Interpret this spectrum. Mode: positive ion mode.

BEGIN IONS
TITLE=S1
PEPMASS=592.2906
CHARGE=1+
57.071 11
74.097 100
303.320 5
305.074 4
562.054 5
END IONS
Candidate ion formulas, none certain: C34H42NO8+ (score 0.58, explains 70%). Top candidate: [M+H]+ of C34H41NO8. Under C34H42NO8+: main product ions: 74.097 C4H12N+, 57.071 C4H9+. RT 588 s.

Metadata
Source given for the study: environmental samples
Mass spectrometer: Q Exactive HF
Study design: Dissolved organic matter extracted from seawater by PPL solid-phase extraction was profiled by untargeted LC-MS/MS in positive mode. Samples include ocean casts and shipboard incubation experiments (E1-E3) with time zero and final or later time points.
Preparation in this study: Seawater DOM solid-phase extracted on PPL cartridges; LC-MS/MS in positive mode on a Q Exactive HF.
Extract: PPL solid-phase extraction
Material: seawater dissolved organic matter
Setting: incubation experiment E3
Method: LC-MS/MS positive mode, Q Exactive HF
Dataset: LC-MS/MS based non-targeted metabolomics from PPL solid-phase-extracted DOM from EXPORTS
Tags: DOM, LC-MS/MS
Accession: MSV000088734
